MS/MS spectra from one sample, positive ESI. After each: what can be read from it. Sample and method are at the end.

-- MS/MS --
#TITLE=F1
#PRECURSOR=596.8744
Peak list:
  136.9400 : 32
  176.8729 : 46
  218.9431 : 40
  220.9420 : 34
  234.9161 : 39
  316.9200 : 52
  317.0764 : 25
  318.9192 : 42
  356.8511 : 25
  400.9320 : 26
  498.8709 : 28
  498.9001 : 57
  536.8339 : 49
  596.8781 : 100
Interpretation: Reads as inorganic or metal-containing ion. Estimated probability 0.80. tR 26 s.

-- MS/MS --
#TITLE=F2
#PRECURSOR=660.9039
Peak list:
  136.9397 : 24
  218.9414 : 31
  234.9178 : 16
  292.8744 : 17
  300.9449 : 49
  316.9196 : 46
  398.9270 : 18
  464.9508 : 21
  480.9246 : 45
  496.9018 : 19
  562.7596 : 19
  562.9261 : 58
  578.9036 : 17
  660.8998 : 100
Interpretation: Reads as inorganic or metal-containing ion. Estimated probability 0.80. tR 24 s.

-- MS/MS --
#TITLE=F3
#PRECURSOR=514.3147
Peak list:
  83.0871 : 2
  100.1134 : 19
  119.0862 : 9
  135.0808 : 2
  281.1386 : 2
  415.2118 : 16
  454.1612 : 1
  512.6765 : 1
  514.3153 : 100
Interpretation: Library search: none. Candidate ion formulas, none certain: C30H44NO6+ (score 0.30, explains 82%). Fragments with one fitting formula: 119.0862 C9H11+, 100.1134 C6H14N+. tR 33 s.

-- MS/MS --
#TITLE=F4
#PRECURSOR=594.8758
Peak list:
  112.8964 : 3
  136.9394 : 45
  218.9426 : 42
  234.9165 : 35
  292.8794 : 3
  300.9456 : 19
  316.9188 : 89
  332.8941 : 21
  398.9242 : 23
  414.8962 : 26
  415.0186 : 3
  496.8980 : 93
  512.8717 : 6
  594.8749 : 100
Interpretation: Reads as inorganic or metal-containing ion. Estimated probability 0.80. tR 23 s.

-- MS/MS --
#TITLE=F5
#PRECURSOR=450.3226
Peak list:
  219.1746 : 4
  271.2107 : 4
  298.1405 : 4
  299.1386 : 5
  321.2590 : 8 (C24H33+)
  339.2723 : 18
  397.2979 : 5
  414.3010 : 100 (C26H40NO3+ (loss of 2 H2O))
  415.3172 : 9
  432.3122 : 33 (C26H42NO4+ (loss of H2O))
  433.1499 : 4
  433.2050 : 21
  433.3340 : 4
  450.3182 : 68 (precursor)
Interpretation: Likely glycodeoxycholic acid, CC(CCC(=O)NCC(=O)O)C1CCC2C3CCC4CC(O)CCC4(C)C3CC(O)C12C or a close isomer (C26H43NO5, [M+H]+). Estimated probability 0.89. tR 30 s.
Ranked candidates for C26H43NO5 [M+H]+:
glycodeoxycholic acid, CC(CCC(=O)NCC(=O)O)C1CCC2C3CCC4CC(O)CCC4(C)C3CC(O)C12C, p=0.28
none of these, p=0.72

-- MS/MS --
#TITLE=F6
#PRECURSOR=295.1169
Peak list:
  85.0652 : 6 (C5H9O+)
  97.0313 : 6
  105.0693 : 7 (C8H9+)
  133.0650 : 100 (C9H9O+)
  151.0796 : 6
  152.0752 : 7
  161.0942 : 6
  165.0195 : 10 (C8H5O4+)
  249.2150 : 10
  259.1996 : 5
  277.1025 : 21
  277.2144 : 38
  278.1820 : 14
  295.1168 : 69 (precursor)
Interpretation: Best ion formula, uncertain: C15H19O6+. This scan alone may not settle the call. Estimated probability 0.78. tR 47 s.

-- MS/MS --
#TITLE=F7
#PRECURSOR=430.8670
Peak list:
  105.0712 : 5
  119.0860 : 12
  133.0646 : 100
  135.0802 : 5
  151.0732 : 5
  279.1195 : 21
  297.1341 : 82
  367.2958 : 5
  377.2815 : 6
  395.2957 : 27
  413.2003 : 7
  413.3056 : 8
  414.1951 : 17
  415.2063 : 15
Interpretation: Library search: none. No formula scored well. Fragments with one fitting formula: 119.0860 C9H11+, 105.0712 C8H9+. tR 38 s.

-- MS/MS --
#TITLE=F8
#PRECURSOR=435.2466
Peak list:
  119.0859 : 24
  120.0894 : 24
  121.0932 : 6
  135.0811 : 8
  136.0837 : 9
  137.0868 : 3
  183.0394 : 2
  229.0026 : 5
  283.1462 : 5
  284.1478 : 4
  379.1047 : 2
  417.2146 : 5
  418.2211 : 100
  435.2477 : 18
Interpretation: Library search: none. No formula scored well. Precursor loses NH3 to 418.2211. Fragments with one fitting formula: 119.0859 C9H11+. tR 43 s.

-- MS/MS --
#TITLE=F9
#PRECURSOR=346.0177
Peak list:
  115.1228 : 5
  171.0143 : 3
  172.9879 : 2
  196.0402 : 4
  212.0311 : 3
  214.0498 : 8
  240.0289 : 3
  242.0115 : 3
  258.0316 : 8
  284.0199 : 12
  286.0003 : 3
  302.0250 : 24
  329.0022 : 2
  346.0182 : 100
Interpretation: Reads as metal adduct ion. Estimated probability 0.65. tR 25 s.

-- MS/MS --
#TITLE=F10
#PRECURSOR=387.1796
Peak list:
  69.0352 : 2
  77.0391 : 2
  79.0550 : 2
  93.0705 : 2
  103.0533 : 2
  105.0704 : 80 (C8H9+)
  119.0486 : 3
  121.0643 : 10 (C8H9O+)
  147.0648 : 2
  267.1219 : 4 (C14H19O5+)
  281.1022 : 4 (C14H17O6+)
  369.1658 : 2
  387.1778 : 100 (precursor)
Interpretation: C22H27O6+; most likely C22H26O6 as [M+H]+. No structure assigned. Estimated probability 0.90. tR 28 s.
Ranked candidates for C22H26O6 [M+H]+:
Cc1ccc(C2OC3COC(c4ccc(C)cc4)OC3C(C(O)CO)O2)cc1, p=0.51
Cc1ccc(C2OCC(C3OC(c4ccc(C)cc4)OC3C(O)CO)O2)cc1, p=0.05
Cc1ccc(C2OCC(C(O)C(O)C3COC(c4ccc(C)cc4)O3)O2)cc1, p=0.04
none of these, p=0.40

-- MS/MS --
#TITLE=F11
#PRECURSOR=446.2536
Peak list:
  119.0863 : 30 (C9H11+)
  129.0566 : 3
  133.1005 : 21 (C10H13+)
  135.0804 : 9 (C9H11O+)
  147.0645 : 2
  149.0961 : 9 (C10H13O+)
  281.1361 : 5
  295.1532 : 6 (C16H23O5+)
  429.2258 : 100 (C25H33O6+ (loss of NH3))
  446.2534 : 30 (precursor)
Interpretation: Best ion formula, uncertain: C25H36NO6+. Another ion of the same compound would help confirm this. Estimated probability 0.54. tR 48 s.

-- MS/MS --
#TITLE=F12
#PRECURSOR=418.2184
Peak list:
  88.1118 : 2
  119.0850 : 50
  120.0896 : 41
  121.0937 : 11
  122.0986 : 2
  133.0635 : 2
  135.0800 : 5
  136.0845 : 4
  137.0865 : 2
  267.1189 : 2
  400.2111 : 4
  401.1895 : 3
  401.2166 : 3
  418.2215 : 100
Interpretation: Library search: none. Candidate ion formulas, none certain: C18H32N3O8+ (score 0.81, explains 71%). If right, neutral C18H31N3O8, [M+H]+. Assuming C18H32N3O8+: fragment formulas: 401.1895 C18H29N2O8+, 400.2111 C18H30N3O7+, 267.1189 C9H19N2O7+, 135.0800 C9H11O+, 119.0850 C9H11+. tR 34 s.

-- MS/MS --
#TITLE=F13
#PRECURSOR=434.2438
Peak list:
  107.0866 : 5 (C8H11+)
  119.0863 : 63 (C9H11+)
  120.0896 : 42
  121.0930 : 11
  135.0808 : 25 (C9H11O+)
  136.0843 : 17
  137.0869 : 7
  281.1366 : 3
  282.1417 : 8
  283.1439 : 11 (C17H19N2O2+)
  399.2072 : 4 (C26H27N2O2+ (loss of H2O + NH3))
  416.2150 : 6
  417.2163 : 100 (C26H29N2O3+ (loss of NH3))
  434.2432 : 32 (precursor)
Interpretation: Best ion formula, uncertain: C26H32N3O3+. This scan alone may not settle the call. Estimated probability 0.76. tR 35 s.

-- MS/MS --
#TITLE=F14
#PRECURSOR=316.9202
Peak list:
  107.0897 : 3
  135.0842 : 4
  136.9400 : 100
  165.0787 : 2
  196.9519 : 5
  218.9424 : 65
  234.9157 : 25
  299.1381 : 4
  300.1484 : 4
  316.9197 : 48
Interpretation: Probably not a sample metabolite as such: salt cluster ion, C4H9O8PNaK2+. Estimated probability 0.97. tR 27 s.

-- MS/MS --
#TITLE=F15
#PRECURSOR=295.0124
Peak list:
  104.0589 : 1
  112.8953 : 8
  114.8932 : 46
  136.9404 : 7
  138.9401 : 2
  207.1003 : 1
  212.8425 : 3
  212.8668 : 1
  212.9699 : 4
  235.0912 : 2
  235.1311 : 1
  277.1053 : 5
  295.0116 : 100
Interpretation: Reads as inorganic or metal-containing ion. Estimated probability 0.80. tR 24 s.

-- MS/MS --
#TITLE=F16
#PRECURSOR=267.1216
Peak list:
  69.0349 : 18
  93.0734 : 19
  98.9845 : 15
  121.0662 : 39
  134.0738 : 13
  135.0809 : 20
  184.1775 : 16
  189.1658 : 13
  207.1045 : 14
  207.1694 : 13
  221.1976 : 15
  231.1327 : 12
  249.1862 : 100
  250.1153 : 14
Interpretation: Best ion formula, uncertain: C14H19O5+. This scan alone may not settle the call. tR 29 s.

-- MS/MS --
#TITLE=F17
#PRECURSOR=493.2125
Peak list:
  147.0209 : 4 (C5H8O3P+)
  175.0149 : 6 (C6H8O4P+)
  275.0681 : 4
  331.1295 : 29
  364.1739 : 5
  377.0937 : 11 (C15H23O7P2+)
  387.1887 : 13
  395.0985 : 27
  420.2424 : 4
  433.1520 : 19 (C19H31O7P2+ (loss of C3H8O))
  451.1622 : 86 (C19H33O8P2+ (loss of C3H6))
  475.3662 : 4
  476.2888 : 6
  493.2091 : 100 (precursor)
Interpretation: Best ion formula, uncertain: C22H39O8P2+. Another ion of the same compound would help confirm this. Estimated probability 0.65. tR 51 s.

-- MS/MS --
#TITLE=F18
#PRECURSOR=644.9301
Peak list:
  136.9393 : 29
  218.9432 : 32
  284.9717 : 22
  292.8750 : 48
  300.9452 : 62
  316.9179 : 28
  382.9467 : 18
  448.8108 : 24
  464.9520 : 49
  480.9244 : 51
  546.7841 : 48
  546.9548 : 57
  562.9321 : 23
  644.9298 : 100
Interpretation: Reads as inorganic or metal-containing ion. Estimated probability 0.80. tR 23 s.

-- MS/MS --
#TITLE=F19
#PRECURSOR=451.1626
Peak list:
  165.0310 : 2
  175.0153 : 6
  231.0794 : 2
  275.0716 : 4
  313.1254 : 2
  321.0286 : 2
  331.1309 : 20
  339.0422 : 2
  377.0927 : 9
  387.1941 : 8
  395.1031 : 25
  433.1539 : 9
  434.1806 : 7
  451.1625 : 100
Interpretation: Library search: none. Candidate ion formulas, none certain: C21H28N2O7P+ (score 0.59, explains 79%). If right, neutral C21H27N2O7P, [M+H]+. Assuming C21H28N2O7P+: fragment formulas: 433.1539 C21H26N2O6P+, 395.1031 C17H20N2O7P+, 377.0927 C17H18N2O6P+, 321.0286 C13H10N2O6P+, 275.0716 C18H11O3+. Precursor loses H2O to 433.1539, C4H8 to 395.1031. tR 53 s.

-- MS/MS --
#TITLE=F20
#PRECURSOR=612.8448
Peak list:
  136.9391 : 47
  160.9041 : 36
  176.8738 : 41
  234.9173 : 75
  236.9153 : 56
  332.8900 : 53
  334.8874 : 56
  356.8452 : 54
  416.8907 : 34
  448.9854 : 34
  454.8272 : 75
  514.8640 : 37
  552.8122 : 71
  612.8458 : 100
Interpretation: Reads as inorganic or metal-containing ion. This scan alone may not settle the call. Estimated probability 0.72. tR 26 s.

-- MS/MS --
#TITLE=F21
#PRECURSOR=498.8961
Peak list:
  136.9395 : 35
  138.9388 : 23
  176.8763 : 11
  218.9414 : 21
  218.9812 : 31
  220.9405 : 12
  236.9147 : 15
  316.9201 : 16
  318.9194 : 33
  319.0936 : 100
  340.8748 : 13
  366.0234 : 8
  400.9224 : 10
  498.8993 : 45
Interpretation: Reads as inorganic or metal-containing ion. Estimated probability 0.80. tR 25 s.

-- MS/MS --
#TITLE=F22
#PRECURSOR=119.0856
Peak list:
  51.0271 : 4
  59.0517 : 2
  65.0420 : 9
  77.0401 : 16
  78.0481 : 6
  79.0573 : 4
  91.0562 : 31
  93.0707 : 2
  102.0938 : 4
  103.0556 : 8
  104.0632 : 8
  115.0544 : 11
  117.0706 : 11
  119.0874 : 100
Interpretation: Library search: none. No formula scored well. Fragments with one fitting formula: 117.0706 C9H9+, 103.0556 C8H7+, 93.0707 C7H9+. tR 37 s.

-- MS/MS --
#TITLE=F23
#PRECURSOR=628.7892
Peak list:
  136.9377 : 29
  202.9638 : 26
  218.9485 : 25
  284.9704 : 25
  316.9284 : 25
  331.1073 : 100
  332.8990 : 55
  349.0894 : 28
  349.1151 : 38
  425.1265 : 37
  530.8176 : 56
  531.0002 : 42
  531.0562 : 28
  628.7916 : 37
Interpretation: Reads as inorganic or metal-containing ion. This scan alone may not settle the call. Estimated probability 0.78. tR 26 s.

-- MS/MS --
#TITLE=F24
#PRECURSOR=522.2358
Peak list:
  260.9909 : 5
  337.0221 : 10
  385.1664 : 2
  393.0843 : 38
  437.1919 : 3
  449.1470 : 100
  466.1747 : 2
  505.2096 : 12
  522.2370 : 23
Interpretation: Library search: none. Candidate ion formulas, none certain: C30H33N3NaO4+ (score 0.19, explains 94%); C26H36NO10+ (score 0.13, explains 94%). Precursor loses NH3 to 505.2096. tR 51 s.

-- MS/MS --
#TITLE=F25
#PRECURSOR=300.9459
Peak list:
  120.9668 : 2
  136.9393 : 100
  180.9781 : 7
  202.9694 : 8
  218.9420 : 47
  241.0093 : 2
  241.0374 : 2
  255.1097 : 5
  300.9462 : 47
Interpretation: Reads as inorganic or metal-containing ion. Estimated probability 0.80. tR 27 s.

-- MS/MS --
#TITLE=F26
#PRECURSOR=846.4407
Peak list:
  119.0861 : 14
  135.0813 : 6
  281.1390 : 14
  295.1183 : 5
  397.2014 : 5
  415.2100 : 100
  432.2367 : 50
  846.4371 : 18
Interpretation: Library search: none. No formula scored well. Fragments with one fitting formula: 135.0813 C9H11O+, 119.0861 C9H11+. tR 34 s.

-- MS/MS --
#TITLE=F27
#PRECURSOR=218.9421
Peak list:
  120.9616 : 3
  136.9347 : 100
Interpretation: Reads as inorganic or metal-containing ion. Estimated probability 0.80. tR 24 s.

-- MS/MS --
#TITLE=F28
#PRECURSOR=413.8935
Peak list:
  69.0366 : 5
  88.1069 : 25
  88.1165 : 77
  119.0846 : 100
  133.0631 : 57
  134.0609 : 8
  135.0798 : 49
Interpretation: Reads as inorganic or metal-containing ion. This scan alone may not settle the call. Estimated probability 0.75. tR 38 s.

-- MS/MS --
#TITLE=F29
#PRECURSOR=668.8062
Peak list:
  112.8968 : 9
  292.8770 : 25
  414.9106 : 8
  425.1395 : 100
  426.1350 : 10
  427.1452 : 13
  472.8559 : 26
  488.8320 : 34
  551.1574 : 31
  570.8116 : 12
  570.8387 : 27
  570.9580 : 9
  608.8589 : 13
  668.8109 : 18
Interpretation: Reads as inorganic or metal-containing ion. This scan alone may not settle the call. Estimated probability 0.72. tR 26 s.

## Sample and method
Organism: Homo sapiens
Sample: material: plasma; clinical group: healthy control; treatment: rest; method: reversed-phase LC-MS, positive mode, QTOF
Study: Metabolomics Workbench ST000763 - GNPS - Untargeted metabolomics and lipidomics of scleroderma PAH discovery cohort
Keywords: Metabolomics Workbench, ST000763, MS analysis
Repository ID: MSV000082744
